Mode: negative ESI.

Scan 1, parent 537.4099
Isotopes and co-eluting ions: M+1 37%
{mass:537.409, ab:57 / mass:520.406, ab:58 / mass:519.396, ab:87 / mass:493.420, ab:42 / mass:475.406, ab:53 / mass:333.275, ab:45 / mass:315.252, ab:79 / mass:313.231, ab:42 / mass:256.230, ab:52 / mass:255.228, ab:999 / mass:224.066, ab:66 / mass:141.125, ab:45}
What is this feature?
Formula: undetermined. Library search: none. Eluted at 239 s. Collision energy 41.

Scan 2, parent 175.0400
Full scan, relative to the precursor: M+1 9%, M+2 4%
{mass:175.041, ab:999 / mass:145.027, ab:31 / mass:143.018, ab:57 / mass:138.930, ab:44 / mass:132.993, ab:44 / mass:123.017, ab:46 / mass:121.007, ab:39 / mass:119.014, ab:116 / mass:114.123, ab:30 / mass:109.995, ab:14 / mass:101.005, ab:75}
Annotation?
Reads as calcium adduct ion (CaC4H11N2O3-). Eluted at 193 s. Collision energy 12.

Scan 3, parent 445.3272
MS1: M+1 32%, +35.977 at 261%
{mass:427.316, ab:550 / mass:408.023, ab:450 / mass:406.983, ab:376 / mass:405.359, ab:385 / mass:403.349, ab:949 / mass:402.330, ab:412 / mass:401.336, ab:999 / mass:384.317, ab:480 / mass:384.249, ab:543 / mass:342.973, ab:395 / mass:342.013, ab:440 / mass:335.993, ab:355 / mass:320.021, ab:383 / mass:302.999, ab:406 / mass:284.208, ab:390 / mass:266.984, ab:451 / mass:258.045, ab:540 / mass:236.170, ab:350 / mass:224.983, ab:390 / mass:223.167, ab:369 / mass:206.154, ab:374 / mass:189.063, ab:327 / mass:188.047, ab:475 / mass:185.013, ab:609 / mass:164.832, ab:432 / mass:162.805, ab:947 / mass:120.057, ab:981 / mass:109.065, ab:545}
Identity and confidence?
Mass differences fit H2O to 427.316, CO2 to 401.336. Formula: undetermined. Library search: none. Eluted at 223 s. Collision energy 33.

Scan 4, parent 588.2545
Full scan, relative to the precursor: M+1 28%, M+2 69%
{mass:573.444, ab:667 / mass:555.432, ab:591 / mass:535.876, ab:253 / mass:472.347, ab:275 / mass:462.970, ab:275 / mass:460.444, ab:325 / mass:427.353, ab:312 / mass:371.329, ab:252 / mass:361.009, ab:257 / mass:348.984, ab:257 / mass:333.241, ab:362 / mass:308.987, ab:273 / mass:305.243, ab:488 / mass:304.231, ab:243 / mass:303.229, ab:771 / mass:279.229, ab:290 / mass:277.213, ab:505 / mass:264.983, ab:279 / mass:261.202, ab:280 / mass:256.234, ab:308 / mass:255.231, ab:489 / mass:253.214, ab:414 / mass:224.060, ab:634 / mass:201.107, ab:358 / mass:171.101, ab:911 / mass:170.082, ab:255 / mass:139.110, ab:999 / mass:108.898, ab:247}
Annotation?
Small ions: 170.082 C8H12NO3-. Formula: undetermined. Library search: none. Eluted at 195 s. Collision energy 44.6.

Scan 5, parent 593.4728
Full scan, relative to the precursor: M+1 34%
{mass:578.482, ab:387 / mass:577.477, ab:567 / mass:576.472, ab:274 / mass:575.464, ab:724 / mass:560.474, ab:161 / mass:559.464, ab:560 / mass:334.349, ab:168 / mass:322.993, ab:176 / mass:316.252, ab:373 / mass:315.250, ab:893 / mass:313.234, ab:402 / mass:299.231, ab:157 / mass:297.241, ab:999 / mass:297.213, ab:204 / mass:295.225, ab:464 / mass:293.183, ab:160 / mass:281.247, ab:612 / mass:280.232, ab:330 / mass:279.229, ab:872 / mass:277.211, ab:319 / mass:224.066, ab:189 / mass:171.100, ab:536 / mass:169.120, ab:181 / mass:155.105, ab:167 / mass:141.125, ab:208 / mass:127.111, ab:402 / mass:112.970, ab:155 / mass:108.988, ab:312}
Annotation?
Mass differences fit H2O to 575.464. Formula: undetermined. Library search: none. Eluted at 232 s. Collision energy 45.

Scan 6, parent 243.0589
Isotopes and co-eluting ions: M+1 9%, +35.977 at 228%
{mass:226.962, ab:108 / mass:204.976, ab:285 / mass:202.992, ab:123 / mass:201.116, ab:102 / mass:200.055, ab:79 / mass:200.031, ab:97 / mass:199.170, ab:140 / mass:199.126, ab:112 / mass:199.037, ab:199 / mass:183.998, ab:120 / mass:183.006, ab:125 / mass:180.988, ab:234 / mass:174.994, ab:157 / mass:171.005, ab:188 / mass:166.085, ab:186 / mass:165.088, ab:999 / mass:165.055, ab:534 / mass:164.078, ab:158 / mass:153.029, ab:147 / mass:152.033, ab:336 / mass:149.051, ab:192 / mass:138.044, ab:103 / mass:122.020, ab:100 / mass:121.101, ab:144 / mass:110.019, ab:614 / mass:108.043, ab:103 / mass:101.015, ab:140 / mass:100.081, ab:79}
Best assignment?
Formula: undetermined. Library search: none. Eluted at 202 s. Collision energy 17.

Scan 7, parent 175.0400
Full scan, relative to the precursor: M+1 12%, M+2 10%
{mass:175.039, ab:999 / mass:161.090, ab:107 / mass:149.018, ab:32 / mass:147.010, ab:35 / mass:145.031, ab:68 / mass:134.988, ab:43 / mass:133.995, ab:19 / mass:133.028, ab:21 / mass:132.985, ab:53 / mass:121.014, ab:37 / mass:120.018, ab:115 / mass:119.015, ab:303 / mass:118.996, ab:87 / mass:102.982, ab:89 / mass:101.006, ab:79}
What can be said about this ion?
Reads as calcium adduct ion (CaC5H10N3Na-). Eluted at 223 s. Collision energy 12.

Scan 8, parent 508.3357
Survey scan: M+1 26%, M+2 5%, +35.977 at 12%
{mass:285.267, ab:42 / mass:284.262, ab:200 / mass:283.261, ab:999, label:C18H35O2- / mass:224.065, ab:139 / mass:168.040, ab:79 / mass:152.993, ab:59}
Annotation?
C25H51NO7P-; most likely C25H52NO7P as [M-H]-. No structure assigned. This scan alone may not settle the call. Eluted at 208 s. Collision energy 38.2.
Structure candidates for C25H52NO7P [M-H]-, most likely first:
CCCCCCCCCCCCCCCCCC(=O)OCC(O)COP(=O)(O)OCCN(C)C, p=43%
something else, p=57%

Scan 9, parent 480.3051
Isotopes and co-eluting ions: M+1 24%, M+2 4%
{mass:257.237, ab:68 / mass:256.233, ab:272 / mass:255.229, ab:999, label:C16H31O2- / mass:224.065, ab:88 / mass:168.039, ab:82}
Annotation?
C23H47NO7P-; most likely C23H48NO7P as [M-H]-. No structure assigned. Class: Glycerophospholipids. This scan alone may not settle the call. Eluted at 237 s. Collision energy 36.
Structure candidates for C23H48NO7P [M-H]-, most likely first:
CCCCCCCCCCCCCCCC(=O)OCC(O)COP(=O)(O)OCCN(C)C, p=18%
CCCCCCCCCCCCCCCC(=O)OC(COCC)COP(=O)(O)OCCN, p=4%
something else, p=78%

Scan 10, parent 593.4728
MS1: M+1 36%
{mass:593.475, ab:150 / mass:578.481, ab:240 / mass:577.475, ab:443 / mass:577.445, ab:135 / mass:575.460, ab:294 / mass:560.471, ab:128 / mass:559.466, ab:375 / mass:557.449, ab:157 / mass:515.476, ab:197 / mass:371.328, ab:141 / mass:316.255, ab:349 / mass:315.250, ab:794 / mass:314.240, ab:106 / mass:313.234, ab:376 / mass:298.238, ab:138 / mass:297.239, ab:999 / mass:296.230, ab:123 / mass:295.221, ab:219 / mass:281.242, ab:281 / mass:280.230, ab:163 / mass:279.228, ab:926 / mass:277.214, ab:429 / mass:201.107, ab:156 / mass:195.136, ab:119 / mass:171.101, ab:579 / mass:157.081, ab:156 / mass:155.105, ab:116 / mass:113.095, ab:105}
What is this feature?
Mass differences fit H2O to 575.460, 2 H2O to 557.449. Formula: undetermined. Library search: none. Eluted at 222 s. Collision energy 45.

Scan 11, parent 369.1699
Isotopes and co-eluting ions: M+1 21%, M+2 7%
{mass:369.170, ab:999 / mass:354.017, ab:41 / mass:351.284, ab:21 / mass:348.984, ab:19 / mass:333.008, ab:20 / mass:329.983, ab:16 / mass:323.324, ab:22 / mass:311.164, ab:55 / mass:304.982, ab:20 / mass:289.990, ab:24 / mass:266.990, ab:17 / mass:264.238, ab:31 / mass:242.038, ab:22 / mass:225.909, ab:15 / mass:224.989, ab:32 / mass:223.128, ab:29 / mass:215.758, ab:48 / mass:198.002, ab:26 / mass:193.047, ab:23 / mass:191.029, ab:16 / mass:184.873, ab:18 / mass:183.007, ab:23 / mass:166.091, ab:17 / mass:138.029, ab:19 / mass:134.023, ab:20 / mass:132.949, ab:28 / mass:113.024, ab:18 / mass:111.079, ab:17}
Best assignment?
Mass differences fit C8H13NO5 to 166.091. Small ions: 138.029 C5H4N3O2-, 113.024 C5H5O3-. Formula: undetermined. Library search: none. Eluted at 217 s. Collision energy 27.

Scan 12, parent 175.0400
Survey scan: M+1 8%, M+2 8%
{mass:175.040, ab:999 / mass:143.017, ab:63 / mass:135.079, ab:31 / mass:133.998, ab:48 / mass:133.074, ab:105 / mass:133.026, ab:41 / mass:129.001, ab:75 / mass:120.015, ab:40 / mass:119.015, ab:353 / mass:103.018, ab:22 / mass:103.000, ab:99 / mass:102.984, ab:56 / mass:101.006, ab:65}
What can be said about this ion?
Ion formula probably C10H7O3-. This scan alone may not settle the call. Eluted at 232 s. Collision energy 12.

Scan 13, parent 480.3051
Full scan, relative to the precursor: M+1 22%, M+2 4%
{mass:256.231, ab:194 / mass:255.229, ab:999, label:C16H31O2- / mass:224.065, ab:100 / mass:168.040, ab:162}
Identity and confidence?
C23H47NO7P-; most likely C23H48NO7P as [M-H]-. No structure assigned. Class: Glycerophospholipids. Eluted at 216 s. Collision energy 36.
Structure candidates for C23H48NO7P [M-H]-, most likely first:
CCCCCCCCCCCCCCCC(=O)OCC(O)COP(=O)(O)OCCN(C)C, p=30%
something else, p=70%

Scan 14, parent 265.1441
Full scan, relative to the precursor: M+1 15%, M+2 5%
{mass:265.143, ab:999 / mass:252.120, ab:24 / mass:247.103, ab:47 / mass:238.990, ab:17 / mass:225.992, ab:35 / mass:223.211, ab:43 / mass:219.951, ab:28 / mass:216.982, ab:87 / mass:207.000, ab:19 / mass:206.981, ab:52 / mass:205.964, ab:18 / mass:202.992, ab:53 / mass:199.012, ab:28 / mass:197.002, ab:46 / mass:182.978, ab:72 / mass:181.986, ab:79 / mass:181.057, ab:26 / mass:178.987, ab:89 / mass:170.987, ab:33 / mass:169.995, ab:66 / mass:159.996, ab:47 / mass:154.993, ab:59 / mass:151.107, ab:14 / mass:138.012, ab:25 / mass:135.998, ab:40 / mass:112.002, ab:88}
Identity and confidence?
Ion formula probably C15H21O4-. This scan alone may not settle the call. Eluted at 233 s. Collision energy 19.

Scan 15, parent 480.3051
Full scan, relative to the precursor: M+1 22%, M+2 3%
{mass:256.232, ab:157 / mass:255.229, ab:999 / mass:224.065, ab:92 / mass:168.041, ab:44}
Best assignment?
Ion formula probably C23H47NO7P-. This scan alone may not settle the call. Much of the strong signal is not assigned to this ion. Eluted at 207 s. Collision energy 36.

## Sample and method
Species: Homo sapiens
MS platform: Agilent 6550 QTOF
This injection: material: follicular fluid; clinical group: unexplained infertility; method: HILIC negative mode; fertility status: UI; sample source: Follicular fluid
Data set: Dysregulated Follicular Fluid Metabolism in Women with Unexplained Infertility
